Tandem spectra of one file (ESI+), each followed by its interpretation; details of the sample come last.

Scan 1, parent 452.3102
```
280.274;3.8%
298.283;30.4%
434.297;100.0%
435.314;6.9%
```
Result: Ion formula C22H47NO6P+; adduct and structure open. A better scan would help confirm this. Retention time: 1317 s.

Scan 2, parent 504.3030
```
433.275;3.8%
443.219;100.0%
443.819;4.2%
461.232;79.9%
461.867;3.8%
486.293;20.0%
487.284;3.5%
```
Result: Best ion formula, uncertain: C23H48NNaO7P+. A better scan would help confirm this. Much of the strong signal is not assigned to this ion. Retention time: 1323 s.

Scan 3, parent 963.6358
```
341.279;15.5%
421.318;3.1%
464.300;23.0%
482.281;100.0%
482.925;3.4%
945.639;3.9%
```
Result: Best ion formula, uncertain: C46H97N2O14P2+. A better scan would help confirm this. Retention time: 1324 s.

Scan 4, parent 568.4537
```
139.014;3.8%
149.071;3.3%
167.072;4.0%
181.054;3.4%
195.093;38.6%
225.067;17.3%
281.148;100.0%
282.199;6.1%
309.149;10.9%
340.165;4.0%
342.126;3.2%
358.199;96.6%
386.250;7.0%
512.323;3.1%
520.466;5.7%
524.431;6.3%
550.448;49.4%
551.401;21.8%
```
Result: Best ion formula, uncertain: C33H62NO6+. A better scan would help confirm this. Retention time: 1325 s.

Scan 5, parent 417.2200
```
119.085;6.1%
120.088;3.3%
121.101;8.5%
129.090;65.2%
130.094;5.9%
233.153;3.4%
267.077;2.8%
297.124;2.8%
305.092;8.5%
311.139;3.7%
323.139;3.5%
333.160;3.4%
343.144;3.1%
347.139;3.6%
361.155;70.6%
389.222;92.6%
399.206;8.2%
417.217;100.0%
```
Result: Small ions: 129.090 C7H13O2+, 121.101 C9H13+, 119.085 C9H11+. No formula scored well. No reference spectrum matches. Retention time: 1330 s.

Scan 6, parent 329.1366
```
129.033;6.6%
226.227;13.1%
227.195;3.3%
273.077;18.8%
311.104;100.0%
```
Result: Best ion formula, uncertain: C19H21O5+. A better scan would help confirm this. Much of the strong signal is not assigned to this ion. Retention time: 1355 s.

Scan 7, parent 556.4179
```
115.075;14.6% (C6H11O2+)
155.106;4.9% (C9H15O2+)
169.085;4.8% (C9H13O3+)
181.085;7.3% (C10H13O3+)
183.101;5.1% (C10H15O3+)
197.080;10.7% (C10H13O4+)
213.111;4.9% (C11H17O4+)
241.106;15.0% (C12H17O5+)
251.163;3.2%
256.262;5.3% (C16H34NO+)
270.278;7.8% (C17H36NO+)
297.168;100.0% (C16H25O5+)
304.283;7.0% (C17H38NO3+)
556.417;50.8% (precursor)
```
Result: Best ion formula, uncertain: C31H58NO7+. (p = 0.64). Retention time: 1357 s.

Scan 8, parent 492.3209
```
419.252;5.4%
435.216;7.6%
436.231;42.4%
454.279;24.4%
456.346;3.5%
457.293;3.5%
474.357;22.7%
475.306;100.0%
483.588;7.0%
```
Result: Best ion formula, uncertain: C28H47NO4P+. Another ion of the same compound would help confirm this. Much of the strong signal is not assigned to this ion. Retention time: 1361 s.

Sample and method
Organism: Homo sapiens
Acquired on: LTQ Orbitrap Velos
Preparation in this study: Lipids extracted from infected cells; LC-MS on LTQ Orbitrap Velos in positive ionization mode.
Time: 48 h post-infection
Strain: 2B4
Method: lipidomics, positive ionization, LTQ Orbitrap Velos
Dose: MOI 5
Material: cells
Treatment: icSARS-CoV infection
Dataset: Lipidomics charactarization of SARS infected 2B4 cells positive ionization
